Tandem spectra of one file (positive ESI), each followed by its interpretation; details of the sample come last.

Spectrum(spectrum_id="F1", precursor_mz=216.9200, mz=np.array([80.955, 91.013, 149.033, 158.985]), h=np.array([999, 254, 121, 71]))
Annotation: Reads as inorganic or metal-containing ion. This scan alone may not settle the call. It comes off at 1.8 min.

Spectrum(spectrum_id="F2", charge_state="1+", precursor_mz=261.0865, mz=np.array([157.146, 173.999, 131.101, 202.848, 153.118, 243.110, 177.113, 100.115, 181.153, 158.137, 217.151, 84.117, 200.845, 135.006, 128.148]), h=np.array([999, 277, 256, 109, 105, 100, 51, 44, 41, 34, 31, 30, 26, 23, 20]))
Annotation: Ion formula probably C8H18N2NaO4S+. This scan alone may not settle the call. Much of the strong signal is not assigned to this ion. It comes off at 1.8 min.

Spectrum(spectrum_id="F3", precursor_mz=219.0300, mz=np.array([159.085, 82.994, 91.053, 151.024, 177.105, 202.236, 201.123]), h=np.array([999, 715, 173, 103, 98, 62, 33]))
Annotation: Reads as inorganic or metal-containing ion. This scan alone may not settle the call. It comes off at 1.8 min.

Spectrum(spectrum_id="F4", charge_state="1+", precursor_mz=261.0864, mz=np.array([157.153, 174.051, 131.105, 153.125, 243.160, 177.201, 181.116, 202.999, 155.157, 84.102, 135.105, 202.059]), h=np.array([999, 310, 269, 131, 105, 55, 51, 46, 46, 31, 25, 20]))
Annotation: The ion is C8H18N2NaO4S+. This scan alone may not settle the call. Much of the strong signal is not assigned to this ion. It comes off at 1.8 min.

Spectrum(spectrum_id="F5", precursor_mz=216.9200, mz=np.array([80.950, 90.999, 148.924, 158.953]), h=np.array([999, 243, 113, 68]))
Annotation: Reads as inorganic or metal-containing ion. This scan alone may not settle the call. It comes off at 1.8 min.

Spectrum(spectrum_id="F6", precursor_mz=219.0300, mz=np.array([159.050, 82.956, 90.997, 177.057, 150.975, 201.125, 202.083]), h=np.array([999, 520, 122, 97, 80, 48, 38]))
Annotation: Reads as inorganic or metal-containing ion. This scan alone may not settle the call. It comes off at 1.8 min.

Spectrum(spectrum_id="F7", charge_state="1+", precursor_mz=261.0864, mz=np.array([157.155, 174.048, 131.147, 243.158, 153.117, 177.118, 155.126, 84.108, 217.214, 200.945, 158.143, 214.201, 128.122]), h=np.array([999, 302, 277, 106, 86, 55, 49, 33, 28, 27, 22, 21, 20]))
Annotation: The ion is C8H18N2NaO4S+. This scan alone may not settle the call. Much of the strong signal is not assigned to this ion. It comes off at 1.8 min.

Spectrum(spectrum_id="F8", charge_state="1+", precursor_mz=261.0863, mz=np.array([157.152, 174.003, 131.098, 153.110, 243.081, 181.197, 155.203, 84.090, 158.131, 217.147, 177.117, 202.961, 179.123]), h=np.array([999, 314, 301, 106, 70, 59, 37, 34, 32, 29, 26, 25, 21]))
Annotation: The ion is C8H18N2NaO4S+. This scan alone may not settle the call. Much of the strong signal is not assigned to this ion. It comes off at 1.8 min.

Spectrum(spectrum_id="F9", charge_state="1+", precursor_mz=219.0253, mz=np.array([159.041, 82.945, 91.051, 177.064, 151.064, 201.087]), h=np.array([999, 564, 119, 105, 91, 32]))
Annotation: Reads as inorganic or metal-containing ion. This scan alone may not settle the call. It comes off at 1.8 min.

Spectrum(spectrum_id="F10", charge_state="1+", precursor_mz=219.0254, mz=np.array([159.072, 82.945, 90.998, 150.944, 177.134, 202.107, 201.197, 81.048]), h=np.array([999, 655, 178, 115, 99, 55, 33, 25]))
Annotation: Reads as inorganic or metal-containing ion. This scan alone may not settle the call. It comes off at 1.8 min.

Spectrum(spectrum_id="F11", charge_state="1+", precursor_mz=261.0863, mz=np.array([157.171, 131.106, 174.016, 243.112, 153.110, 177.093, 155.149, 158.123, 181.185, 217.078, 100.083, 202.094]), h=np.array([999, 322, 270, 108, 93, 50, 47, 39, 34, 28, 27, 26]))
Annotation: The ion is C8H18N2NaO4S+. This scan alone may not settle the call. Much of the strong signal is not assigned to this ion. It comes off at 1.8 min.

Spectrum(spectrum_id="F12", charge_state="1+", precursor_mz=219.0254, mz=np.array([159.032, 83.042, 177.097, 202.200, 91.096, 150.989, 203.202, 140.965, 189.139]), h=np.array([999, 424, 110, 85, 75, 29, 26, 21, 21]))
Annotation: Reads as inorganic or metal-containing ion. This scan alone may not settle the call. It comes off at 1.8 min.

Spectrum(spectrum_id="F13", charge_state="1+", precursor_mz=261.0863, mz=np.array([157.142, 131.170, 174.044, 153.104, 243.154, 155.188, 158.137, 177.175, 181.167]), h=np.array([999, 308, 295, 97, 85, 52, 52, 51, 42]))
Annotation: The ion is C8H18N2NaO4S+. This scan alone may not settle the call. Much of the strong signal is not assigned to this ion. It comes off at 1.8 min.

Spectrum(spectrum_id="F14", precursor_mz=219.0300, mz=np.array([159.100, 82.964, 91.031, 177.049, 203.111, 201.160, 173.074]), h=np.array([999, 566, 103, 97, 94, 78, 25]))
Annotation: Reads as inorganic or metal-containing ion. This scan alone may not settle the call. It comes off at 1.9 min.

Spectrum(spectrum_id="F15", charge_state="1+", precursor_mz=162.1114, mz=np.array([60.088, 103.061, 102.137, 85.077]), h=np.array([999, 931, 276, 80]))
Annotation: The ion is C7H16NO3+. This scan alone may not settle the call. Much of the strong signal is not assigned to this ion. It comes off at 1.9 min.

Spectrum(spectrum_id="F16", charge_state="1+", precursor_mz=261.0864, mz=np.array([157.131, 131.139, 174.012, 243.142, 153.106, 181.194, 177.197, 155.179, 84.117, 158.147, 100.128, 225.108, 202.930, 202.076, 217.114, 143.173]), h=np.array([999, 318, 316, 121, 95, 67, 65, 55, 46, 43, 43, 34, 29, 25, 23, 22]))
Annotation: The ion is C8H18N2NaO4S+. This scan alone may not settle the call. It comes off at 1.9 min.

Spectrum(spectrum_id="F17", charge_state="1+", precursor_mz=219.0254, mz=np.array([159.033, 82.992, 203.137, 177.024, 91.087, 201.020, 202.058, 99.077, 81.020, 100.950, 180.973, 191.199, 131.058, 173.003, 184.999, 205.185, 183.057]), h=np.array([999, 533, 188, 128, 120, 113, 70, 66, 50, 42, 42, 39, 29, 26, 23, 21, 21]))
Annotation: Reads as inorganic or metal-containing ion. This scan alone may not settle the call. It comes off at 1.9 min.

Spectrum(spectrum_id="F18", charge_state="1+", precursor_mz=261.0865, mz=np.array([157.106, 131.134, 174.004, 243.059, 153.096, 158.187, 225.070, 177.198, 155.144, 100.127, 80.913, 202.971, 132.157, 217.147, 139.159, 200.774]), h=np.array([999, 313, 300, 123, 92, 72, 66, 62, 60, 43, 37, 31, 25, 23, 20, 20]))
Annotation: The ion is C8H18N2NaO4S+. This scan alone may not settle the call. Much of the strong signal is not assigned to this ion. It comes off at 1.9 min.

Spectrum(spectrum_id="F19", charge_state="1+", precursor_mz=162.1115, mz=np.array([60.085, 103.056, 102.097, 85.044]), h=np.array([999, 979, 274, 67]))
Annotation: The ion is C7H16NO3+. This scan alone may not settle the call. Much of the strong signal is not assigned to this ion. It comes off at 1.9 min.

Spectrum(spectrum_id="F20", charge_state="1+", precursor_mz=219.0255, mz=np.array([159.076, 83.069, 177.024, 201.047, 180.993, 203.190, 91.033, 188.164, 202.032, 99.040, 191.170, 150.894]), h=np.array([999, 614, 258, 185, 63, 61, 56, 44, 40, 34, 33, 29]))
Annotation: Reads as inorganic or metal-containing ion. This scan alone may not settle the call. It comes off at 1.9 min.

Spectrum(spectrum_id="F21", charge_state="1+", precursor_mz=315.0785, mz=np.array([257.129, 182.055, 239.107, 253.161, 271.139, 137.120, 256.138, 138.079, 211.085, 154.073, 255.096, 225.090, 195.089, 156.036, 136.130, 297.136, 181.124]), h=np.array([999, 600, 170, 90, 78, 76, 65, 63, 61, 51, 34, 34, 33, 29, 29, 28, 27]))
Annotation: Ion formula probably C10H16N2NaO8+. This scan alone may not settle the call. Much of the strong signal is not assigned to this ion. It comes off at 1.9 min.

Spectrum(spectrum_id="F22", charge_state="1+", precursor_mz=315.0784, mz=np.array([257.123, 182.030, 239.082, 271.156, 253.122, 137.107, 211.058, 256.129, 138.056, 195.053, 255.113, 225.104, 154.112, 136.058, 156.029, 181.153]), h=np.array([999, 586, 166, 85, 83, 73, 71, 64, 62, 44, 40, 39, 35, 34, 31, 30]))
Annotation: Ion formula probably C10H16N2NaO8+. This scan alone may not settle the call. Much of the strong signal is not assigned to this ion. It comes off at 1.9 min.

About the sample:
Organism: Homo sapiens
Instrument: LTQ Orbitrap Velos (Thermo Scientific)
Material: maternal plasma
Study: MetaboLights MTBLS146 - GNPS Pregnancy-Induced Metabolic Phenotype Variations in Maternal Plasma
